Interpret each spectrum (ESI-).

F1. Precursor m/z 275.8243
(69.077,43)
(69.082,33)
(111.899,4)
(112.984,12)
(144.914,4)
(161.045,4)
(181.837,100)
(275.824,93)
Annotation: Likely inorganic or metal-containing ion. Confidence 0.80. Eluted at 34.3 min. Collision energy 21.5.

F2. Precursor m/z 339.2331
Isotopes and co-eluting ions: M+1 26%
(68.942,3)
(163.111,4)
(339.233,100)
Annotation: Ion formula C23H31O2-; adduct and structure open. A better scan would help confirm this. Eluted at 34.3 min. Collision energy 21.5.

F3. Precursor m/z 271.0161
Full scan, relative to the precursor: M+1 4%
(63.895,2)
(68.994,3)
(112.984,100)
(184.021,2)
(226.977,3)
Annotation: Likely inorganic or metal-containing ion. Confidence 0.80. Eluted at 34.3 min. Collision energy 21.5.

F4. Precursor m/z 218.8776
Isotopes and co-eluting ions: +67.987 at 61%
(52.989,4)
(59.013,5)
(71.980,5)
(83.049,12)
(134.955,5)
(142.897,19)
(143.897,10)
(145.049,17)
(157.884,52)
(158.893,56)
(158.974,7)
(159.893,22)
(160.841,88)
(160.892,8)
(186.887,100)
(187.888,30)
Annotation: Likely inorganic or metal-containing ion. Confidence 0.80. Eluted at 34.3 min. Collision energy 21.5.

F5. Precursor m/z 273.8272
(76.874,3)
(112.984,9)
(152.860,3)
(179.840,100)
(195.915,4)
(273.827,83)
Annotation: Likely inorganic or metal-containing ion. Confidence 0.65. Eluted at 34.3 min. Collision energy 21.5.

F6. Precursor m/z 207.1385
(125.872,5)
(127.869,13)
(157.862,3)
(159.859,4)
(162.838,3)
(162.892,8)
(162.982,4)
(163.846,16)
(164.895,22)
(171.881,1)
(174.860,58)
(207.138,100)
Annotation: Ion formula C13H19O2-; adduct and structure open. Possibly formed in the source. The spectrum may be mixed. Eluted at 34.3 min. Collision energy 21.5.

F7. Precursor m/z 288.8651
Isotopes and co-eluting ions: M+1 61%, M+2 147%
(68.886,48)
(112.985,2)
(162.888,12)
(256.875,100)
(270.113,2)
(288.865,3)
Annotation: Likely inorganic or metal-containing ion. Confidence 0.80. Eluted at 34.3 min. Collision energy 21.5.

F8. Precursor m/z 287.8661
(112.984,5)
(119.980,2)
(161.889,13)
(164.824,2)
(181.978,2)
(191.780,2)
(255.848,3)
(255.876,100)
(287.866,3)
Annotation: Likely inorganic or metal-containing ion. A better scan would help confirm this. Confidence 0.78. Eluted at 34.3 min. Collision energy 21.5.

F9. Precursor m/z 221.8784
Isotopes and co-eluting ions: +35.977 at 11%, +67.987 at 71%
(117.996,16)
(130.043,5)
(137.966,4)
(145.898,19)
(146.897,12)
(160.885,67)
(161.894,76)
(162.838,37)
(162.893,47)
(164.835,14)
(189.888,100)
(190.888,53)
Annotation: Likely inorganic or metal-containing ion. Confidence 0.80. Eluted at 34.3 min. Collision energy 21.5.

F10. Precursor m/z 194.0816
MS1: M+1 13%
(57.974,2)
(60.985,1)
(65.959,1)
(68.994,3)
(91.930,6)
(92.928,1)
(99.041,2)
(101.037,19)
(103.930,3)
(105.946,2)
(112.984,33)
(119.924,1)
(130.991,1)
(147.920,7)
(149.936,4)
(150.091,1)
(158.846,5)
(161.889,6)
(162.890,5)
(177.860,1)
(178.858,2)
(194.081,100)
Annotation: Likely inorganic or metal-containing ion. A better scan would help confirm this. Confidence 0.78. Eluted at 34.4 min. Collision energy 21.5.

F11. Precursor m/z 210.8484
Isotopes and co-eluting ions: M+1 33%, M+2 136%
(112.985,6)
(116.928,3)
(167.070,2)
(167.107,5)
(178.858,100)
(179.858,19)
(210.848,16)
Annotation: Likely inorganic or metal-containing ion. Confidence 0.80. Eluted at 34.4 min. Collision energy 21.5.

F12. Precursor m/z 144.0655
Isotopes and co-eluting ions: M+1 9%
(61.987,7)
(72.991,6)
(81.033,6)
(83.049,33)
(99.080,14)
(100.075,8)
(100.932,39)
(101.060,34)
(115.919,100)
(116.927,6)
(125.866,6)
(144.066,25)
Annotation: Likely inorganic or metal-containing ion. Confidence 0.80. Eluted at 34.4 min. Collision energy 21.5.

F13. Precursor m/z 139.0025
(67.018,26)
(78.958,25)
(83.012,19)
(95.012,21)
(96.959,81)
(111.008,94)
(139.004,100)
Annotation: Ion formula probably C6H3O4-. Eluted at 34.4 min. Collision energy 21.5.

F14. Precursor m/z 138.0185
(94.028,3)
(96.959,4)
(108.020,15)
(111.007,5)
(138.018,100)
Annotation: Likely inorganic or metal-containing ion. A better scan would help confirm this. Confidence 0.78. Eluted at 34.4 min. Collision energy 21.5.

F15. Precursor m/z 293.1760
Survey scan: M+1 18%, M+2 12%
(71.012,7)
(112.984,14)
(166.891,5)
(171.088,2)
(183.865,2)
(214.185,2)
(220.147,9)
(221.154,64) "C14H21O2- loss of C3H4O2"
(236.105,100) "C13H16O4-•"
(236.130,5)
(237.112,3)
(260.878,59)
(261.881,3)
(293.177,49) "C17H25O4- precursor"
Annotation: Likely formula C17H26O4 ([M-H]-, ion C17H25O4-). A better scan would help confirm this. Confidence 0.86. Eluted at 34.4 min. Collision energy 21.5.

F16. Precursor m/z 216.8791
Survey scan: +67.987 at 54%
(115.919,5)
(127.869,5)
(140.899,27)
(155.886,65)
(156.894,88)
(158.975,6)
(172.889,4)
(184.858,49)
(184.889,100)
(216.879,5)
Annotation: Likely inorganic or metal-containing ion. Confidence 0.80. Eluted at 34.4 min. Collision energy 21.5.

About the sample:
Source: Solanum lycopersicum
Acquired on: Thermo Q Exactive Plus Orbitrap
Preparation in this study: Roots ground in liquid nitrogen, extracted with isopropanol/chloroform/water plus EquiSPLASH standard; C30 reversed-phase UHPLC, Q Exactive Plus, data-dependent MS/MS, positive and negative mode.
Run details: material: roots; extract: isopropanol/chloroform/methanol lipid extraction; strain: Moneymaker; method: C30 reversed phase, negative mode; treatment: control (no waterlogging)
Title: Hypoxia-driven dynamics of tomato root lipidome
